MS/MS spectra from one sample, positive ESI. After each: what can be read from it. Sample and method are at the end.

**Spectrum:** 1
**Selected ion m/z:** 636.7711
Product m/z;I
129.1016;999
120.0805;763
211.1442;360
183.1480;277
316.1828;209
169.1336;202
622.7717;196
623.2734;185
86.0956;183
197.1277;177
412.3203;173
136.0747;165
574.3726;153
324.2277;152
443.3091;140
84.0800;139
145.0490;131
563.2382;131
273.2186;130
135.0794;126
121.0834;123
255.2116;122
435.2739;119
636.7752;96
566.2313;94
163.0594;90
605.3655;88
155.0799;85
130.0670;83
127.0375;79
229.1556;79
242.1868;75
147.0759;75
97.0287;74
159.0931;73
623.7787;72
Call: Small ions: 169.1336 C9H17N2O+, 147.0759 C5H11N2O3+, 97.0287 C5H5O2+, 86.0956 C5H12N+, 84.0800 C5H10N+. It comes off at 4.0 min.

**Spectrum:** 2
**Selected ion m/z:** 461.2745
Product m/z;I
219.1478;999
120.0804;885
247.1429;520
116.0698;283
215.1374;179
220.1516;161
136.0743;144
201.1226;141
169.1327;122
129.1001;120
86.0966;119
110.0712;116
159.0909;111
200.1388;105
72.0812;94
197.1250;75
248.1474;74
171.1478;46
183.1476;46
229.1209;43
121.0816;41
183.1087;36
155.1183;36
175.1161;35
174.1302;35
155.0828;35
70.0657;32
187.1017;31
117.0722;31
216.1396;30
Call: Small ions: 159.0909 C10H11N2+, 116.0698 C5H10NO2+, 86.0966 C5H12N+, 72.0812 C4H10N+. It comes off at 3.9 min.

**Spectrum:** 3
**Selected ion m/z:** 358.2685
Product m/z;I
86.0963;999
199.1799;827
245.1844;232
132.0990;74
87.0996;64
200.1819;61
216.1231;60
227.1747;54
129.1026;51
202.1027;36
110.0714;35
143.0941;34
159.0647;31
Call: Fragment formulas: 245.1844 C12H25N2O3+, 227.1747 C12H23N2O2+, 216.1231 C10H18NO4+, 199.1799 C11H23N2O+, 86.0963 C5H12N+. Ion C18H36N3O4+, likely [M+H]+ of C18H35N3O4; structure open. It comes off at 4.0 min.
Structure candidates for C18H35N3O4 [M+H]+, most likely first: Leu-leu-leu, CC(C)CC(N)C(=O)NC(CC(C)C)C(=O)NC(CC(C)C)C(=O)O, p=15% | Ile-Ile-Ile, CCC(C)C(N)C(=O)NC(C(=O)NC(C(=O)O)C(C)CC)C(C)CC, p=4% | not listed, p=81%

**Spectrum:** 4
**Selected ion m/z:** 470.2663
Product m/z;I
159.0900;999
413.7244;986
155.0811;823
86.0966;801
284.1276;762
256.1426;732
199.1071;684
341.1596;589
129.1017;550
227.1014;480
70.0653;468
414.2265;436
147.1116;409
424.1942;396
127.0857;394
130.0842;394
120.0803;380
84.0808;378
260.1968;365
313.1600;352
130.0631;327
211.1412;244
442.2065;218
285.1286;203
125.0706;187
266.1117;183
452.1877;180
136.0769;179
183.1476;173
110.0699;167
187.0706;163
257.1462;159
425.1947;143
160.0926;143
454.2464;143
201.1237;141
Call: Small ions: 86.0966 C5H12N+, 84.0808 C5H10N+, 70.0653 C4H8N+. It comes off at 4.0 min.

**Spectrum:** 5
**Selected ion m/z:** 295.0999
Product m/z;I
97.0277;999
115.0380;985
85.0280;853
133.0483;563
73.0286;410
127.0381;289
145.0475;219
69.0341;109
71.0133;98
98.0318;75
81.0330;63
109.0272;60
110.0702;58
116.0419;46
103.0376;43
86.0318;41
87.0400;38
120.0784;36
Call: Small ions: 115.0380 C5H7O3+, 85.0280 C4H5O2+, 73.0286 C3H5O2+, 71.0133 C3H3O2+, 69.0341 C4H5O+. Formula candidates: C9H20NaO9+ (score 0.38, explains 72%). It comes off at 4.0 min.

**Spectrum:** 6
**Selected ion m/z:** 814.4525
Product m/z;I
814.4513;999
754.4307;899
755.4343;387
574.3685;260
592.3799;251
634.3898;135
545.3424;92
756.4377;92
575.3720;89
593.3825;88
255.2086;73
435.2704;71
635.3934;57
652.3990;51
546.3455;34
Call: Mass differences fit C2H4O2 to 754.4307, C6H12O6 to 634.3898. It comes off at 4.1 min.

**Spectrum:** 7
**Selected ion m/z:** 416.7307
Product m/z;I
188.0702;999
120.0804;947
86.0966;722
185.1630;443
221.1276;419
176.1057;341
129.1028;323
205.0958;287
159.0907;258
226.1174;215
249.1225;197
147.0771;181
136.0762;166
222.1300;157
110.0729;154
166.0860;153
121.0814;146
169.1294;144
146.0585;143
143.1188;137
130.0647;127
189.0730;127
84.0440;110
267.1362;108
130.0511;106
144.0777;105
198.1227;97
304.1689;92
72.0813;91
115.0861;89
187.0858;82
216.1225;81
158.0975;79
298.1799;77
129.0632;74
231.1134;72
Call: Small ions: 159.0907 C10H11N2+, 136.0762 C8H10NO+, 130.0647 C9H8N+, 115.0861 C5H11N2O+, 86.0966 C5H12N+, 84.0440 C4H6NO+, 72.0813 C4H10N+. It comes off at 4.0 min.

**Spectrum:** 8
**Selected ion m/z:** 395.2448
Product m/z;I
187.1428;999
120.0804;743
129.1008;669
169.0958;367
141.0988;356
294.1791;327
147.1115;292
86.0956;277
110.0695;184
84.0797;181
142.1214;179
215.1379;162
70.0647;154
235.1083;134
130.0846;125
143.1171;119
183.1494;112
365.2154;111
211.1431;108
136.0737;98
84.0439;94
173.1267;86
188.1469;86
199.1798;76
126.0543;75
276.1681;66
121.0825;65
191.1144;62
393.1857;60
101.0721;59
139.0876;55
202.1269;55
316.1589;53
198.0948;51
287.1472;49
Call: Small ions: 86.0956 C5H12N+, 84.0439 C4H6NO+, 70.0647 C4H8N+. It comes off at 4.0 min.

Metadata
Source given for the study: food metagenome
Acquired on: maXis
Preparation in this study: Ethanol extraction of food samples; C18 reversed-phase UHPLC, Bruker maXis Impact QTOF, positive-mode data-dependent LC-MS/MS.
Food description: tomato
Material: Tomatoes_canned_low_sodium
Method: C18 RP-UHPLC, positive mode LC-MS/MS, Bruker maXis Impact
Extract: ethanol
Data set: GFOP - Food - Plate22 grain complex
Keywords: Global FoodOmics, GFOP, grain, complex, metabolome, microbiome
Repository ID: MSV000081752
